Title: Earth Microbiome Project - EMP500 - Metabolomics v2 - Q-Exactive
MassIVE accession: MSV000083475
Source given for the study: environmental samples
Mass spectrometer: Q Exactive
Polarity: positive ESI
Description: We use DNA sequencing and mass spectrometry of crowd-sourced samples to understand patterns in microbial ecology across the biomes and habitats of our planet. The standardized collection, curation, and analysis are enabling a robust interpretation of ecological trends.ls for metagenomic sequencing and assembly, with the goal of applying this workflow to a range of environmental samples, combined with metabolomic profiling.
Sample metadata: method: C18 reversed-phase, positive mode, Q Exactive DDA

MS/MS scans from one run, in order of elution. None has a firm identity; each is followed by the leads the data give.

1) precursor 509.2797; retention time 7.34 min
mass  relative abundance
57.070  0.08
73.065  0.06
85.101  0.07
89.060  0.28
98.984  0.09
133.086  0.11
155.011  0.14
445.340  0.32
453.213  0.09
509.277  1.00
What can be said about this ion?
Tentative composition C29H43NaO4P+. This ion alone may not settle the call.

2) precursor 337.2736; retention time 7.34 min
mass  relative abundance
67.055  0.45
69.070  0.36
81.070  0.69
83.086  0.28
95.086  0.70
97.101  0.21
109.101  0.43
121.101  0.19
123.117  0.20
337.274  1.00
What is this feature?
Probably MG 18:2, C21H38O4, as [M+H-H2O]+. Confidence 0.70.
Peak formulas, by exact mass: 337.274 C21H37O3+ precursor; 123.117 C9H15+; 109.101 C8H13+; 97.101 C7H13+; 95.086 C7H11+; 83.086 C6H11+; 81.070 C6H9+; 69.070 C5H9+; 67.055 C5H7+

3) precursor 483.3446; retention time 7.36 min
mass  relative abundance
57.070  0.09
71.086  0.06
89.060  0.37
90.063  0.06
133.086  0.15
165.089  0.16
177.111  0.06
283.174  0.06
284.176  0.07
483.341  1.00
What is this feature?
Tentative composition C29H48NaO4+. This ion alone may not settle the call. Confidence 0.69.
Peak formulas, by exact mass: 483.341 C29H48NaO4+ precursor; 165.089 C8H14NaO2+; 71.086 C5H11+; 57.070 C4H9+

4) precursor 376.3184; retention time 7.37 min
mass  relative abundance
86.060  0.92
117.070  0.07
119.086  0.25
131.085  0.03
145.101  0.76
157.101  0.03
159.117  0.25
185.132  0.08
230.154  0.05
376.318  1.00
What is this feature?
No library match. Formula: undetermined. Small ions: 159.117 C12H15+, 145.101 C11H13+, 119.086 C9H11+, 117.070 C9H9+, 86.060 C4H8NO+.

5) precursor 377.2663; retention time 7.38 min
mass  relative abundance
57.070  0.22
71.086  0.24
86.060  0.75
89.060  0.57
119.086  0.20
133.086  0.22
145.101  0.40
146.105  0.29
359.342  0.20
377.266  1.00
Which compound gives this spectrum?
The ion is C21H38NaO4+. This ion alone may not settle the call. Confidence 0.98.
Peak formulas, by exact mass: 377.266 C21H38NaO4+ precursor; 145.101 C11H13+; 119.086 C9H11+; 71.086 C5H11+; 57.070 C4H9+

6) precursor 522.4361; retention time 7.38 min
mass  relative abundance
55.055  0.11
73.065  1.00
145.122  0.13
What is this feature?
Tentative composition C28H60NO7+. This ion alone may not settle the call. Confidence 0.75.
Peak formulas, by exact mass: 145.122 C8H17O2+; 73.065 C4H9O+; 55.055 C4H7+

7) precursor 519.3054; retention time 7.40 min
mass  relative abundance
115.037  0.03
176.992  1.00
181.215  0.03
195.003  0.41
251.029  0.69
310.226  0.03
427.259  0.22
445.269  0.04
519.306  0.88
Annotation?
Tentatively the lipid LPG O-18:1 (C24H49O8P, [M+Na]+). Confidence 0.53.
Peak formulas, by exact mass: 519.306 C24H49NaO8P+ precursor; 445.269 C21H43NaO6P+ loss of C3H6O2; 251.029 C6H13NaO7P+; 195.003 C3H9NaO6P+; 176.992 C3H7NaO5P+

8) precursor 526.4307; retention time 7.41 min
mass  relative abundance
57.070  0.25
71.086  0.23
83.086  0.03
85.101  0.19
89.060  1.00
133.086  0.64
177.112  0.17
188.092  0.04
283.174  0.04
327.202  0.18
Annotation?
[M+NH4]+ of C27H56O8; probably CCCCCCCCCCCCCOCCOCCOCCOCCOCCOCCOCCO or a near isomer. Confidence 0.70.
Possible structures for C27H56O8 [M+NH4]+ (probability): CCCCCCCCCCCCCOCCOCCOCCOCCOCCOCCOCCO, p=70%; CC(C)CCCCCCCCCCOCCOCCOCCOCCOCCOCCOCCO, p=4%; not listed, p=26%
Peak formulas, by exact mass: 188.092 C8H14NO4+; 85.101 C6H13+; 71.086 C5H11+; 57.070 C4H9+

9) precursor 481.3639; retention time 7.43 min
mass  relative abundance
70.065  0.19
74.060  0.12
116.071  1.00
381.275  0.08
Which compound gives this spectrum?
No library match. Candidate ion formulas, none certain: C27H49N2O5+ (score 0.72, explains 76%). If C27H49N2O5+: main product ions: 381.275 C21H37N2O4+, 116.071 C5H10NO2+, 74.060 C3H8NO+, 70.065 C4H8N+.

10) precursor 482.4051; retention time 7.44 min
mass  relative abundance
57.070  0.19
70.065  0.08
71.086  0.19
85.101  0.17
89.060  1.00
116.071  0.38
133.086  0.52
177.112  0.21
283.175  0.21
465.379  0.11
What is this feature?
The ion is C25H56NO7+. A better scan would help confirm this. Confidence 0.97.
Peak formulas, by exact mass: 465.379 C25H53O7+ loss of NH3; 283.175 C12H27O7+; 85.101 C6H13+; 71.086 C5H11+; 57.070 C4H9+

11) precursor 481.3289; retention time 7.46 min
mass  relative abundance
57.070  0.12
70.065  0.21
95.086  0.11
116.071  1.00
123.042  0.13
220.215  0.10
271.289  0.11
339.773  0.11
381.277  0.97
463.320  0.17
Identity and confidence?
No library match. Formula: undetermined. Precursor loses H2O to 463.320. Small ions: 116.071 C5H10NO2+, 95.086 C7H11+, 70.065 C4H8N+, 57.070 C4H9+. Often a marker: 70.065 (proline immonium); isomers are possible.

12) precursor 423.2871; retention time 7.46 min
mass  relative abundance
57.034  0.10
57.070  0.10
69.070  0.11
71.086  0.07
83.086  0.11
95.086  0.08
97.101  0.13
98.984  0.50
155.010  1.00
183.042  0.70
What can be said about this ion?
Probably LPA O-18:1, C21H43O6P, as [M+H]+. Confidence 0.75.
Peak formulas, by exact mass: 183.042 C5H12O5P+; 155.010 C3H8O5P+; 98.984 H4O4P+; 97.101 C7H13+; 95.086 C7H11+; 83.086 C6H11+; 71.086 C5H11+; 69.070 C5H9+; 57.070 C4H9+; 57.034 C3H5O+

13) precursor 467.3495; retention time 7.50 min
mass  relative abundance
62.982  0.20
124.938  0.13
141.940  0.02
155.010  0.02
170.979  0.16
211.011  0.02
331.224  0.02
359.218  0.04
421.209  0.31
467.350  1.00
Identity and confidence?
The ion is C29H48NaO3+. This ion alone may not settle the call.

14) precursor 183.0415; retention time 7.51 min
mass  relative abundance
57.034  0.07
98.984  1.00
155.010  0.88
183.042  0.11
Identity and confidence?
C5H12O5P+; most likely C5H11O5P as [M+H]+. No structure assigned. Confidence 0.88.
Possible structures for C5H11O5P [M+H]+ (probability): ethyl oxiran-2-ylmethyl hydrogen phosphate, CCOP(=O)(O)OCC1CO1, p=30%; CCOP1(=O)OCC(CO)O1 (in silico), p=10%; CCOP1(=O)OCC(O)CO1 (in silico), p=3%; not listed, p=57%
Peak formulas, by exact mass: 183.042 C5H12O5P+ precursor; 155.010 C3H8O5P+ loss of C2H4; 98.984 H4O4P+ loss of C5H8O; 57.034 C3H5O+

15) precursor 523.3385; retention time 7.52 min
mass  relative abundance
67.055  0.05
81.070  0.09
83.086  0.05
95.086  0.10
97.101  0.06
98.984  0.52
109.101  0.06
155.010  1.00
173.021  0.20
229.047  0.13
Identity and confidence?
Tentative composition C26H52O8P+. Confidence 0.74.
Peak formulas, by exact mass: 229.047 C6H14O7P+; 173.021 C3H10O6P+; 155.010 C3H8O5P+; 109.101 C8H13+; 98.984 H4O4P+; 97.101 C7H13+; 95.086 C7H11+; 83.086 C6H11+; 81.070 C6H9+; 67.055 C5H7+

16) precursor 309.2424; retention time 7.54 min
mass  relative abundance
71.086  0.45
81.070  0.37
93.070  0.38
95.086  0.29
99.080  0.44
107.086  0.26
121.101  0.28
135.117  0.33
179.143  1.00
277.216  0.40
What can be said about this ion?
Tentatively the lipid FA 18:3;O methyl ester (C19H32O3, [M+H]+). Confidence 0.65.
Peak formulas, by exact mass: 277.216 C18H29O2+ loss of CH4O; 179.143 C12H19O+; 135.117 C10H15+; 107.086 C8H11+; 99.080 C6H11O+; 95.086 C7H11+; 93.070 C7H9+; 81.070 C6H9+; 71.086 C5H11+

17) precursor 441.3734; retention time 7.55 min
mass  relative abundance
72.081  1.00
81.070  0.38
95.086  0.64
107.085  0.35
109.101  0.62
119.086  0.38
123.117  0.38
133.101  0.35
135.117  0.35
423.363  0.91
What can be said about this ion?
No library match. Formula: undetermined. Precursor loses H2O to 423.363. Small ions: 135.117 C10H15+, 133.101 C10H13+, 123.117 C9H15+, 119.086 C9H11+, 109.101 C8H13+, 107.085 C8H11+, 95.086 C7H11+, 81.070 C6H9+, 72.081 C4H10N+.

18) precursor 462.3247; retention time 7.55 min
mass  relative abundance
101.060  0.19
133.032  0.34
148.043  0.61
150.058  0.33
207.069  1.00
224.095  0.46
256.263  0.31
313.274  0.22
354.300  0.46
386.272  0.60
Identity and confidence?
C24H48NO5S+; most likely C24H47NO5S as [M+H]+. No structure assigned. Confidence 0.85.
Possible structures for C24H47NO5S [M+H]+ (probability): CCCCCCCCCCCCCCCC(=O)NC(CSCC(O)CO)C(=O)OCC (in silico), p=21%; not listed, p=79%
Peak formulas, by exact mass: 386.272 C21H40NO3S+ loss of C3H8O2; 354.300 C21H40NO3+; 313.274 C19H37O3+; 256.263 C16H34NO+; 224.095 C8H18NO4S+; 207.069 C8H15O4S+; 150.058 C5H12NO2S+; 148.043 C5H10NO2S+; 133.032 C5H9O2S+; 101.060 C5H9O2+

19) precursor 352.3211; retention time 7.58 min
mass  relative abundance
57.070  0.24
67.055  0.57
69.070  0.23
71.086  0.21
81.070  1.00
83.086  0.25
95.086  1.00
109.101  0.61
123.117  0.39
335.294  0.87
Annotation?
Tentatively the lipid FA 22:3 (C22H38O2, [M+NH4]+). Confidence 0.54.
Peak formulas, by exact mass: 335.294 C22H39O2+ loss of NH3; 123.117 C9H15+; 109.101 C8H13+; 95.086 C7H11+; 83.086 C6H11+; 81.070 C6H9+; 71.086 C5H11+; 69.070 C5H9+; 67.055 C5H7+; 57.070 C4H9+

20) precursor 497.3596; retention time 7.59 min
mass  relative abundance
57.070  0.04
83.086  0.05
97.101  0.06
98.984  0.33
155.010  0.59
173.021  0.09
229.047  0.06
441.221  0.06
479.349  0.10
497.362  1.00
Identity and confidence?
Tentative composition C25H54O7P+. Confidence 0.67.
Possible structures for C25H53O7P [M+H]+ (probability): CCCCCCCCCCCCCCCCCCCCC(O)COCC(O)COP(=O)(O)O (in silico), p=11%; CCCCCCCCCCCCCCCCCCCCC(O)COP(=O)(O)OCC(O)CO (in silico), p=3%; not listed, p=86%
Peak formulas, by exact mass: 497.362 C25H54O7P+ precursor; 479.349 C25H52O6P+ loss of H2O; 229.047 C6H14O7P+; 173.021 C3H10O6P+; 155.010 C3H8O5P+; 98.984 H4O4P+; 97.101 C7H13+; 83.086 C6H11+; 57.070 C4H9+

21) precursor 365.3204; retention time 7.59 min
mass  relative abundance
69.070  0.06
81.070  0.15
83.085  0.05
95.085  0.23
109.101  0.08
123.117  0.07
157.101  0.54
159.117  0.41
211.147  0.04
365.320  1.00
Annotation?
Tentative composition C27H41+. Confidence 0.78.
Peak formulas, by exact mass: 365.320 C27H41+ precursor; 211.147 C16H19+; 159.117 C12H15+; 157.101 C12H13+; 123.117 C9H15+; 109.101 C8H13+; 95.085 C7H11+; 83.085 C6H11+; 81.070 C6H9+; 69.070 C5H9+

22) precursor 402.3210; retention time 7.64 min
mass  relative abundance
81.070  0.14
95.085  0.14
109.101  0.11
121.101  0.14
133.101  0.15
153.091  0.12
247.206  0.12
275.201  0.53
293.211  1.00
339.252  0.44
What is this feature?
C22H44NO5+; most likely C22H40O5 as [M+NH4]+. No structure assigned. Much of the strong signal is not assigned to this ion.

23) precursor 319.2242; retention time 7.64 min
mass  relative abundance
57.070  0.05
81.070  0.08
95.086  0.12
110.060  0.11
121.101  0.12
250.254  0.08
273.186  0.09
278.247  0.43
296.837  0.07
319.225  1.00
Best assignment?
The ion is C18H32NaO3+. This ion alone may not settle the call.

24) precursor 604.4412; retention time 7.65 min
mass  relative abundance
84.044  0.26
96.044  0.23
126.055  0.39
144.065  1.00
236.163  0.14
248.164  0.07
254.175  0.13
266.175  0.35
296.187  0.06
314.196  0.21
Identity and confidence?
Tentative composition C32H62NO9+. Confidence 0.71.
Peak formulas, by exact mass: 314.196 C16H28NO5+; 266.175 C15H24NO3+; 254.175 C14H24NO3+; 248.164 C15H22NO2+; 236.163 C14H22NO2+; 144.065 C6H10NO3+; 126.055 C6H8NO2+; 96.044 C5H6NO+; 84.044 C4H6NO+

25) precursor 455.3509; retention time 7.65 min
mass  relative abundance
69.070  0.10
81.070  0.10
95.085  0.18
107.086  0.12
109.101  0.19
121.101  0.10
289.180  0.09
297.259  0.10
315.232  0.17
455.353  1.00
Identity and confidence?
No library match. Formula: undetermined. Small ions: 109.101 C8H13+, 107.086 C8H11+, 95.085 C7H11+, 81.070 C6H9+, 69.070 C5H9+.

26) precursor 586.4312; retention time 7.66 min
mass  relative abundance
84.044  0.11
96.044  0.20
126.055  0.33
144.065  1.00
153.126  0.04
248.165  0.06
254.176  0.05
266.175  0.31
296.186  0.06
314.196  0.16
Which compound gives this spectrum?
Tentative composition C32H60NO8+. Confidence 0.80.
Peak formulas, by exact mass: 314.196 C16H28NO5+; 296.186 C16H26NO4+; 266.175 C15H24NO3+; 254.176 C14H24NO3+; 248.165 C15H22NO2+; 144.065 C6H10NO3+; 126.055 C6H8NO2+; 96.044 C5H6NO+; 84.044 C4H6NO+

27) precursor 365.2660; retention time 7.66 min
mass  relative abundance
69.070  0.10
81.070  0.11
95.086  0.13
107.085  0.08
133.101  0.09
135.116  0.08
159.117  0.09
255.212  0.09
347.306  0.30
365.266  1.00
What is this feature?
Tentative composition C20H38NaO4+. This ion alone may not settle the call. Confidence 0.89.
Peak formulas, by exact mass: 365.266 C20H38NaO4+ precursor; 255.212 C19H27+; 159.117 C12H15+; 135.116 C10H15+; 133.101 C10H13+; 107.085 C8H11+; 95.086 C7H11+; 81.070 C6H9+; 69.070 C5H9+

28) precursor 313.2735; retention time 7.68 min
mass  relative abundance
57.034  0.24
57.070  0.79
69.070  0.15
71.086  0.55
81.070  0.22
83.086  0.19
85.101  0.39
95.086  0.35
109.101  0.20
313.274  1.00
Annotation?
Probably MG 16:0, C19H38O4, as [M+H-H2O]+. Confidence 0.84.
Peak formulas, by exact mass: 313.274 C19H37O3+ precursor; 109.101 C8H13+; 95.086 C7H11+; 85.101 C6H13+; 83.086 C6H11+; 81.070 C6H9+; 71.086 C5H11+; 69.070 C5H9+; 57.070 C4H9+; 57.034 C3H5O+

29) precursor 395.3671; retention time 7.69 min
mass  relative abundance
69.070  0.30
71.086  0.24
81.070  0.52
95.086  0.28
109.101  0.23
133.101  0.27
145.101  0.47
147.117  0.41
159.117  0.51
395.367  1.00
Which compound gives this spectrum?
C29H47+; most likely C29H50O2 as [M+H-2H2O]+. No structure assigned. Confidence 0.85.
Peak formulas, by exact mass: 395.367 C29H47+ precursor; 159.117 C12H15+; 147.117 C11H15+; 145.101 C11H13+; 133.101 C10H13+; 109.101 C8H13+; 95.086 C7H11+; 81.070 C6H9+; 71.086 C5H11+; 69.070 C5H9+

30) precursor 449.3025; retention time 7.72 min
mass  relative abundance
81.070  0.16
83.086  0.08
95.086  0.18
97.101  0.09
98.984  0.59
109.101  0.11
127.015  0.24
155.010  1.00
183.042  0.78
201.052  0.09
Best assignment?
Tentatively the lipid LPA O-20:2 (C23H45O6P, [M+H]+). Confidence 0.66.
Peak formulas, by exact mass: 201.052 C5H14O6P+; 183.042 C5H12O5P+; 155.010 C3H8O5P+; 127.015 C2H8O4P+; 109.101 C8H13+; 98.984 H4O4P+; 97.101 C7H13+; 95.086 C7H11+; 83.086 C6H11+; 81.070 C6H9+

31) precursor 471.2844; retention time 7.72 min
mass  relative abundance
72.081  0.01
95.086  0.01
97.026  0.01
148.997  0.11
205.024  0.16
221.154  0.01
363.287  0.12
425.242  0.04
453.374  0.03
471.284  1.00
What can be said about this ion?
C23H45NaO6P+; most likely C23H45O6P as [M+Na]+. No structure assigned. Confidence 0.82.
Possible structures for C23H45O6P [M+Na]+ (probability): CCCCCCCCC=CCCCCCCCC1OCC(COP(=O)(OC)OC)O1, p=6%; CCCCCCCCC=CCCCCCCCC1OCC(COP(=O)(O)OCC)O1 (in silico), p=4%; not listed, p=90%
Peak formulas, by exact mass: 471.284 C23H45NaO6P+ precursor; 425.242 C21H39NaO5P+ loss of C2H6O; 363.287 C21H40NaO3+; 221.154 C14H21O2+; 205.024 C5H11NaO5P+; 148.997 C2H7NaO4P+; 97.026 C3H6NaO2+; 95.086 C7H11+

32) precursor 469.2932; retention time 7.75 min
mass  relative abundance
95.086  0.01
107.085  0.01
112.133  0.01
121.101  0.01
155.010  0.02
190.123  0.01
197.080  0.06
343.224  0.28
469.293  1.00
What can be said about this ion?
Tentatively the lipid LPG O-16:1 (C22H45O8P, [M+H]+). A better scan would help confirm this. Confidence 0.63.
Peak formulas, by exact mass: 469.293 C22H46O8P+ precursor; 343.224 C15H36O6P+; 197.080 C10H13O4+; 155.010 C3H8O5P+; 107.085 C8H11+; 95.086 C7H11+

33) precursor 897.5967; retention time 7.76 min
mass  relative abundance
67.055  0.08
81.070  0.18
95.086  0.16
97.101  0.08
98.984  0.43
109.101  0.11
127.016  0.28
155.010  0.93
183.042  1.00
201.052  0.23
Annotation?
Tentative composition C46H91O12P2+. This ion alone may not settle the call. Confidence 0.69.
Peak formulas, by exact mass: 201.052 C5H14O6P+; 183.042 C5H12O5P+; 155.010 C3H8O5P+; 127.016 C2H8O4P+; 109.101 C8H13+; 98.984 H4O4P+; 97.101 C7H13+; 95.086 C7H11+; 81.070 C6H9+; 67.055 C5H7+

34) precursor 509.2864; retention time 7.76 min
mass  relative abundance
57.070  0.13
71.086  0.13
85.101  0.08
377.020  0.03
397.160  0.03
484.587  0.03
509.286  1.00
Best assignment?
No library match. Formula: undetermined. Small ions: 85.101 C6H13+, 71.086 C5H11+.
